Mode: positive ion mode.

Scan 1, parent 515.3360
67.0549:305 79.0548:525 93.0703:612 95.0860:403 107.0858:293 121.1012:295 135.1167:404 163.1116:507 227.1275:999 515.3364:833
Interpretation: Ion formula probably C31H47O6+. Collision energy 27.5.
Assigned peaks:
  67.0549 C5H7+
  79.0548 C6H7+
  93.0703 C7H9+
  95.0860 C7H11+
  107.0858 C8H11+
  121.1012 C9H13+
  135.1167 C10H15+
  163.1116 C11H15O+
  227.1275 C12H19O4+
  515.3364 C31H47O6+ precursor

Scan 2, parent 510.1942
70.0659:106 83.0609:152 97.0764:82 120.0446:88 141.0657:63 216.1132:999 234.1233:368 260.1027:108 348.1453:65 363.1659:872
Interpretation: By mass alone: 141.0657 C6H9N2O2+, 97.0764 C5H9N2+, 83.0609 C4H7N2+, 70.0659 C4H8N+. No confident formula. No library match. Collision energy 27.5.

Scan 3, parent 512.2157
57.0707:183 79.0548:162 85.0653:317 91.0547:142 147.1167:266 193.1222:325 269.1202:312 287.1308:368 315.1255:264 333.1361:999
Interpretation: By mass alone: 147.1167 C11H15+, 91.0547 C7H7+, 85.0653 C5H9O+, 79.0548 C6H7+. Candidate ion formulas, none certain: C21H38NO11S+ (score 0.21, explains 95%). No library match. Collision energy 27.5.

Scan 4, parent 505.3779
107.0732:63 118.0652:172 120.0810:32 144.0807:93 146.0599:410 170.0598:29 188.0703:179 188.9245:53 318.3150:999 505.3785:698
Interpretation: Candidate ion formulas, none certain: C33H49N2O2+ (score 0.61, explains 85%). If C33H49N2O2+: main product ions: 318.3150 C22H40N+, 188.0703 C11H10NO2+, 146.0599 C9H8NO+, 144.0807 C10H10N+, 118.0652 C8H8N+. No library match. Collision energy 27.5.

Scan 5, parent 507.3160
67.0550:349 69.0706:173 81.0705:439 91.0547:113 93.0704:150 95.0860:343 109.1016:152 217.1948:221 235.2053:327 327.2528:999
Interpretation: Neutral losses: C6H12O6 to 327.2528. By mass alone: 109.1016 C8H13+, 95.0860 C7H11+, 93.0704 C7H9+, 91.0547 C7H7+, 81.0705 C6H9+, 69.0706 C5H9+. No confident formula. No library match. Collision energy 27.5.

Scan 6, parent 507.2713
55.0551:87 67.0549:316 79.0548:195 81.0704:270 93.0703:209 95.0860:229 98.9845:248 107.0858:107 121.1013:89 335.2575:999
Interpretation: Probably LPG 18:3, C24H43O9P, as [M+H]+. Collision energy 27.5.
Assigned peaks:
  55.0551 C4H7+
  67.0549 C5H7+
  79.0548 C6H7+
  81.0704 C6H9+
  93.0703 C7H9+
  95.0860 C7H11+
  98.9845 H4O4P+
  107.0858 C8H11+
  121.1013 C9H13+
  335.2575 C21H35O3+

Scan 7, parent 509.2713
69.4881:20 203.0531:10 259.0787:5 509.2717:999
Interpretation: Ion formula probably C25H42NaO9+. Collision energy 27.5.

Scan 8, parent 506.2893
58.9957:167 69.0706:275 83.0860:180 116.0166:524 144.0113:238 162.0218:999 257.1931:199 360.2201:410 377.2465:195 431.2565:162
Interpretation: Neutral losses: C5H7NO3 to 377.2465. By mass alone: 83.0860 C6H11+, 69.0706 C5H9+. No confident formula. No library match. Collision energy 27.5.

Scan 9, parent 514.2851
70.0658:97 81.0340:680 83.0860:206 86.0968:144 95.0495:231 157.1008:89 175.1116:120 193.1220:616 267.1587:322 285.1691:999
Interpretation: Ion C22H44NO12+, likely [M+NH4]+ of C22H40O12; structure open. Collision energy 27.5.
Assigned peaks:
  81.0340 C5H5O+
  83.0860 C6H11+
  95.0495 C6H7O+
  157.1008 C12H13+
  175.1116 C12H15O+
  193.1220 C12H17O2+
  267.1587 C15H23O4+

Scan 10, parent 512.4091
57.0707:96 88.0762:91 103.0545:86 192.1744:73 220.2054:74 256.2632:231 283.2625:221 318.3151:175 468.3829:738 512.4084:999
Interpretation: Ion formula probably C33H54NO3+. Collision energy 27.5.
Assigned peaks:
  57.0707 C4H9+
  88.0762 C4H10NO+
  103.0545 C8H7+
  192.1744 C13H22N+
  220.2054 C15H26N+
  256.2632 C16H34NO+
  283.2625 C18H35O2+
  318.3151 C22H40N+
  468.3829 C31H50NO2+
  512.4084 C33H54NO3+ precursor

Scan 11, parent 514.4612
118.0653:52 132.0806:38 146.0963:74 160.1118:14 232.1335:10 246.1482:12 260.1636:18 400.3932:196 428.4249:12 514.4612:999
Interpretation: Candidate ion formulas, none certain: C34H60NO2+ (score 0.90, explains 82%). Top candidate: [M+H]+ of C34H59NO2. If C34H60NO2+: fragments: 428.4249 C30H54N+, 400.3932 C28H50N+, 246.1482 C15H20NO2+, 232.1335 C14H18NO2+, 160.1118 C11H14N+, 146.0963 C10H12N+, 132.0806 C9H10N+, 118.0653 C8H8N+. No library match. Collision energy 27.5.

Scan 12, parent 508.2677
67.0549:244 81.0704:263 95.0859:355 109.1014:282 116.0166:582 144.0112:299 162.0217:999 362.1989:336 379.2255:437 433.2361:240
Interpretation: Neutral losses: C2H5NO2 to 433.2361, C5H7NO3 to 379.2255. By mass alone: 109.1014 C8H13+, 95.0859 C7H11+, 81.0704 C6H9+, 67.0549 C5H7+. Candidate ion formulas, none certain: C22H42N3O8S+ (score 0.44, explains 97%). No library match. Collision energy 27.5.

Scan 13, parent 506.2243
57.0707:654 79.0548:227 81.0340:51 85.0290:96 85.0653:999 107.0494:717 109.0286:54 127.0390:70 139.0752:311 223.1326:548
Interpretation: By mass alone: 127.0390 C6H7O3+, 109.0286 C6H5O2+, 107.0494 C7H7O+, 85.0653 C5H9O+, 85.0290 C4H5O2+, 81.0340 C5H5O+, 79.0548 C6H7+. No confident formula. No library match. Collision energy 27.5.

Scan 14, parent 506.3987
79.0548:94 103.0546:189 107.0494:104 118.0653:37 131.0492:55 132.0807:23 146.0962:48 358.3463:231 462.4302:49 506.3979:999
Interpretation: Candidate ion formulas, none certain: C34H52NO2+ (score 0.86, explains 86%). If C34H52NO2+: main product ions: 358.3463 C25H44N+, 146.0962 C10H12N+, 132.0807 C9H10N+, 131.0492 C9H7O+, 118.0653 C8H8N+, 107.0494 C7H7O+, 103.0546 C8H7+, 79.0548 C6H7+. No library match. Collision energy 27.5.

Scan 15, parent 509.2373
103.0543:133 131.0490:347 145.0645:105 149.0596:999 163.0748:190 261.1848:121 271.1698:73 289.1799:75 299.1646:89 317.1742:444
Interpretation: Ion formula probably C26H37O10+. Collision energy 27.5.
Assigned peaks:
  103.0543 C8H7+
  131.0490 C9H7O+
  145.0645 C10H9O+
  149.0596 C9H9O2+
  163.0748 C10H11O2+
  261.1848 C17H25O2+
  271.1698 C18H23O2+
  289.1799 C18H25O3+
  299.1646 C19H23O3+
  317.1742 C19H25O4+

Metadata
Source given for the study: Coriandrum sativum
Acquired on: Q Exactive
Data set: Reference metabolome of Coriandrum sativum, several tissues, redundant spectra removed
